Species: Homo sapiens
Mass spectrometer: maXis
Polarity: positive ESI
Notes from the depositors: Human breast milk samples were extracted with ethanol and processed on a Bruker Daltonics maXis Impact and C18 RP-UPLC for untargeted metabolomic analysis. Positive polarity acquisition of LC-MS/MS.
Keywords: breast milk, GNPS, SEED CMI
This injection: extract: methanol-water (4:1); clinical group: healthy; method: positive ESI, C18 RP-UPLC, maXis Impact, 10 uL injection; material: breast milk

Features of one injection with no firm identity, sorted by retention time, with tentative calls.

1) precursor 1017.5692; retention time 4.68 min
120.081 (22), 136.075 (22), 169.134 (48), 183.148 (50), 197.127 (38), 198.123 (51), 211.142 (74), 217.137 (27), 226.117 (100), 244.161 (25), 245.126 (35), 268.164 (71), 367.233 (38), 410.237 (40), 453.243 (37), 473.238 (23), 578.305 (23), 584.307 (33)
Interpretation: Small ions: 136.075 C8H10NO+, 120.081 C8H10N+. No confident formula. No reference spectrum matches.

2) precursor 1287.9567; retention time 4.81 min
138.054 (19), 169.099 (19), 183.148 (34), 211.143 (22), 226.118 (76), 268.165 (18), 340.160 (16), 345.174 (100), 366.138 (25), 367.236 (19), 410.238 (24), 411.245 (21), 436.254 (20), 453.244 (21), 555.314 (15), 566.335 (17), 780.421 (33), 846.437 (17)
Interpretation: No confident formula. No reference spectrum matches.

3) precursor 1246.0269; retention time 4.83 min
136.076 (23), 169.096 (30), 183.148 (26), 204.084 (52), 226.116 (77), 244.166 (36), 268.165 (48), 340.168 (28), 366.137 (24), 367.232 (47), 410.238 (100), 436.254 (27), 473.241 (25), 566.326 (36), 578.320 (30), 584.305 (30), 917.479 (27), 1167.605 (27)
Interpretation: Small ions: 136.076 C8H10NO+. No confident formula. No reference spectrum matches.

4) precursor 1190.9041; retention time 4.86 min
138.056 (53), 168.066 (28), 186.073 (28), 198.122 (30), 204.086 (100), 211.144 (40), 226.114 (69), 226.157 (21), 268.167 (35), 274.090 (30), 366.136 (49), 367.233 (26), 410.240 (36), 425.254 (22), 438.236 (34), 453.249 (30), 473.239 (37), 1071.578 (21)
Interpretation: No confident formula. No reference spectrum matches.

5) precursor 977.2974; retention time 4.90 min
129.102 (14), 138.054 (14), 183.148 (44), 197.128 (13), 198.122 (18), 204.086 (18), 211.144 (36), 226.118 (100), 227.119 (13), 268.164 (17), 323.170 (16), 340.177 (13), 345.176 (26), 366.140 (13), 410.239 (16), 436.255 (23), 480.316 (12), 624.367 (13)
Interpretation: Small ions: 129.102 C6H13N2O+. No confident formula. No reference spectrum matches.

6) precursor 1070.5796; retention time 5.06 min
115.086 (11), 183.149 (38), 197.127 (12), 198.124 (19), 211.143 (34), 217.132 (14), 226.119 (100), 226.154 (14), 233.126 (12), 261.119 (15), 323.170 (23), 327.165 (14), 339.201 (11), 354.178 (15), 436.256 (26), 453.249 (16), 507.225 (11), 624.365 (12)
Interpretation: No confident formula. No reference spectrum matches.

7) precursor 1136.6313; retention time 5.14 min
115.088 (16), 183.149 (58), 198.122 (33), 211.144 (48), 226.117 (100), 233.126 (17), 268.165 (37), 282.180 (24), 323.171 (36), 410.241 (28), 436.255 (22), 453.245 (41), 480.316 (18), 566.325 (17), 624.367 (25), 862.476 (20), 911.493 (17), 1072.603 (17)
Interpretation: No confident formula. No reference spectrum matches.

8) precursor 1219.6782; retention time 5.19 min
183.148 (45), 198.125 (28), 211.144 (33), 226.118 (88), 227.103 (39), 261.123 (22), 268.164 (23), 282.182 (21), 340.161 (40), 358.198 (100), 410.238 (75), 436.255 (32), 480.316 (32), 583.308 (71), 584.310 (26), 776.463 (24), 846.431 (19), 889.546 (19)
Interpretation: No confident formula. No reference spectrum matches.

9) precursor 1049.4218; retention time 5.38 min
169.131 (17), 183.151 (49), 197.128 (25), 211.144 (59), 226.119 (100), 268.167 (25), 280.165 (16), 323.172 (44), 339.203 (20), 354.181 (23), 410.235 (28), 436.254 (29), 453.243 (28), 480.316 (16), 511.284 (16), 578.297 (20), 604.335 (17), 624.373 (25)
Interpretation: No confident formula. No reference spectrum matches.

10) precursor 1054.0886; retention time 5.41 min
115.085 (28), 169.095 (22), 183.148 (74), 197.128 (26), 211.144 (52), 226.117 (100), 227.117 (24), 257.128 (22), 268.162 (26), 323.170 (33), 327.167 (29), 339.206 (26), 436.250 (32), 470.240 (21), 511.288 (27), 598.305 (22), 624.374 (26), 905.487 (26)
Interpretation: No confident formula. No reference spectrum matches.

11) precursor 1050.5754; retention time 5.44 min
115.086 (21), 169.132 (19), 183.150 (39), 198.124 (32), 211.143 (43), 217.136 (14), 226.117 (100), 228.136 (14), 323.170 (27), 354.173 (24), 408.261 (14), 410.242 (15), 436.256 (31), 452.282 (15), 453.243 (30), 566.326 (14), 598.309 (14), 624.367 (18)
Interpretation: Small ions: 115.086 C5H11N2O+. No confident formula. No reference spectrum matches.

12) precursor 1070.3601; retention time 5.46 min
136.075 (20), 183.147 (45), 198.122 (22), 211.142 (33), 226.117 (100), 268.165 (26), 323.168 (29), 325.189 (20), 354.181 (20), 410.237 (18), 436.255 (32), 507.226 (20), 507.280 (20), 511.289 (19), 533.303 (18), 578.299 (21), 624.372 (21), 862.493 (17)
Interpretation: Small ions: 136.075 C8H10NO+. No confident formula. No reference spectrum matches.

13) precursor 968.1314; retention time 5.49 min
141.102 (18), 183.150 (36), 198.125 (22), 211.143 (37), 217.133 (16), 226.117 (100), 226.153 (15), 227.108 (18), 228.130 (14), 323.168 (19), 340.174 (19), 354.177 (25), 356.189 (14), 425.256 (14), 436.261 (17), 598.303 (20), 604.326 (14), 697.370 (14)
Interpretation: Small ions: 141.102 C7H13N2O+. No confident formula. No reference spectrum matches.
